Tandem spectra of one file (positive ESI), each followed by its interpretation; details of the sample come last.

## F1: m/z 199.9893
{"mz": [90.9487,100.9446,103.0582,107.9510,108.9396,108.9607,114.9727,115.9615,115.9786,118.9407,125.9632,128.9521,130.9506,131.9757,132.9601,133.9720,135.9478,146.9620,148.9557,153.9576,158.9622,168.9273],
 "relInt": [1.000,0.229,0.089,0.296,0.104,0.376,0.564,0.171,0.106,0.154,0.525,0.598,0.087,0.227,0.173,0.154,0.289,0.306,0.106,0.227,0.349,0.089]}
Likely inorganic or metal-containing ion. Confidence 0.80. tR 9.8 min.

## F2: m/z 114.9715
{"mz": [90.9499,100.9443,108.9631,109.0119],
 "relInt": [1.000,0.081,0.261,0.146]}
Likely inorganic or metal-containing ion. Confidence 0.80. tR 9.8 min.

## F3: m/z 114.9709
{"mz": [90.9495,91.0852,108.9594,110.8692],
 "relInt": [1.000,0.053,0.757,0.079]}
Likely inorganic or metal-containing ion. This scan alone may not settle the call. Confidence 0.78. tR 9.8 min.

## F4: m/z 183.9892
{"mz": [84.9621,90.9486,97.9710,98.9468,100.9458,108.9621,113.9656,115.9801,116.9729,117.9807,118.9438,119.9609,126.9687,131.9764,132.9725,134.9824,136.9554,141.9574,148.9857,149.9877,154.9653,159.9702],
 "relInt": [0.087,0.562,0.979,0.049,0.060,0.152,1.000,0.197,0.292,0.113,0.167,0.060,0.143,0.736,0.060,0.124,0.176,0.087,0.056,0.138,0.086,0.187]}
Likely inorganic or metal-containing ion. Confidence 0.80. tR 9.9 min.

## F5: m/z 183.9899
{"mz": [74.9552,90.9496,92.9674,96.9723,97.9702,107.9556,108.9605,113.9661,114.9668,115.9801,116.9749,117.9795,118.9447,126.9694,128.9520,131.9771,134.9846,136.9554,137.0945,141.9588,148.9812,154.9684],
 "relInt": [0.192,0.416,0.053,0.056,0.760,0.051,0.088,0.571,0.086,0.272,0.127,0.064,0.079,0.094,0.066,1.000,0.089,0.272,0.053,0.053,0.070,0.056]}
Likely inorganic or metal-containing ion. Confidence 0.80. tR 9.9 min.

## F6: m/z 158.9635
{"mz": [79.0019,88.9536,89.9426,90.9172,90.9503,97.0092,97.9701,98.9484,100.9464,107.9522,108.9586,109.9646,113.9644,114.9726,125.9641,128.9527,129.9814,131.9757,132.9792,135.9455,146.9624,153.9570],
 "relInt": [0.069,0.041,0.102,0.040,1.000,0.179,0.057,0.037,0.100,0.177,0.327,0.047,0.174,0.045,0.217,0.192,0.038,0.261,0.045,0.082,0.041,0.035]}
Likely inorganic or metal-containing ion. Confidence 0.80. tR 9.9 min.

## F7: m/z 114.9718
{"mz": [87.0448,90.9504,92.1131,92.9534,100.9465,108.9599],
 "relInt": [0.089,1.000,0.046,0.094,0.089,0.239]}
Likely inorganic or metal-containing ion. This scan alone may not settle the call. Confidence 0.78. tR 9.9 min.

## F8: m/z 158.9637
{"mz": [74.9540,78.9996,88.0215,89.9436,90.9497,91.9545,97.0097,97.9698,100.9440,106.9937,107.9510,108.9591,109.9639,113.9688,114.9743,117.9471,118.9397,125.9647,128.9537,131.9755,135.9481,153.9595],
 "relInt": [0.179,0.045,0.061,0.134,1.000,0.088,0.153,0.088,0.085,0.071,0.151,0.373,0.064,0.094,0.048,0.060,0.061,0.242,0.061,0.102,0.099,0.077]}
Likely inorganic or metal-containing ion. Confidence 0.80. tR 9.9 min.

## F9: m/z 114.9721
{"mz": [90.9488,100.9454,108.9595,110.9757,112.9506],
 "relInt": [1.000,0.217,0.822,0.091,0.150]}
Likely inorganic or metal-containing ion. Confidence 0.80. tR 9.9 min.

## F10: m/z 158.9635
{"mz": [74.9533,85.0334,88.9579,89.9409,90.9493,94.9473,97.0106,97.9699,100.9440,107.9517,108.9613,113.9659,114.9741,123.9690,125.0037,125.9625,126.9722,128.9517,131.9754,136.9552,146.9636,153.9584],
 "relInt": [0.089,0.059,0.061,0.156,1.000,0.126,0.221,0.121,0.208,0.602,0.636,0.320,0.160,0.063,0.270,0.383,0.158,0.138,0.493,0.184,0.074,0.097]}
Likely inorganic or metal-containing ion. Confidence 0.80. tR 9.9 min.

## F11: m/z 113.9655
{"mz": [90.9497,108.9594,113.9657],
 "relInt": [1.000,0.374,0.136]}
Likely iron adduct ion: FeC2H4NO+. This scan alone may not settle the call. Confidence 0.94. tR 9.9 min.

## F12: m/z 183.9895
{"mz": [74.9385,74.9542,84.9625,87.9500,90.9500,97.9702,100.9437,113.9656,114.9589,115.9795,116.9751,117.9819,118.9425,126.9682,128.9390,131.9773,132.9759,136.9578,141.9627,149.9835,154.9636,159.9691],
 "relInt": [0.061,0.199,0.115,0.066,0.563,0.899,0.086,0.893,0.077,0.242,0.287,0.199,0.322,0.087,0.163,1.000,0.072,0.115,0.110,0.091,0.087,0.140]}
Likely inorganic or metal-containing ion. Confidence 0.80. tR 9.9 min.

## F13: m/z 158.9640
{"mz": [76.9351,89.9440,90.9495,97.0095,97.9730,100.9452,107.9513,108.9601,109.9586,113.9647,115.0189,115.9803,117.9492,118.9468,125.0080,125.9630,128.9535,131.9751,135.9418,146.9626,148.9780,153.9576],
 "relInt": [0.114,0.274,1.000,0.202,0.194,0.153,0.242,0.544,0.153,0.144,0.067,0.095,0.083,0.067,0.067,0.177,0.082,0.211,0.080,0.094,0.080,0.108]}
Likely inorganic or metal-containing ion. Confidence 0.80. tR 10.0 min.

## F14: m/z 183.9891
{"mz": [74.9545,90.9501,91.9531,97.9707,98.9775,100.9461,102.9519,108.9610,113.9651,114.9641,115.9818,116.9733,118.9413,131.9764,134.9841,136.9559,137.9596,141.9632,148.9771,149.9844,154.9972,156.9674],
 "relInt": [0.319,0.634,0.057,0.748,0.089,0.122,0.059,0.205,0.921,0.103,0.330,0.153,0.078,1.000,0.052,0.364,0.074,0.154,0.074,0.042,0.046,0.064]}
Likely inorganic or metal-containing ion. Confidence 0.80. tR 10.0 min.

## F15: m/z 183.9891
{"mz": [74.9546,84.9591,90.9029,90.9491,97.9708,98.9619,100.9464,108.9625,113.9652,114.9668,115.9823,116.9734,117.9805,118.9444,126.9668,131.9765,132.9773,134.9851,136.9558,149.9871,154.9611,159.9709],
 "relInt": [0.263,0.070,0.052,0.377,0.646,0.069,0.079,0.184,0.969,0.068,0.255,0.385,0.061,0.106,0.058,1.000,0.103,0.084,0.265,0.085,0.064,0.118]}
Likely inorganic or metal-containing ion. Confidence 0.80. tR 10.0 min.

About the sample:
Sample origin: Mus musculus
Acquired on: maXis
Preparation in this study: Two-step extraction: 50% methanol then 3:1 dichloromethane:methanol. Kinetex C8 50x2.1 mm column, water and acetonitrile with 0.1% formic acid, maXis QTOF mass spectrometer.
Health: uninfected control
Material: heart tissue
Title: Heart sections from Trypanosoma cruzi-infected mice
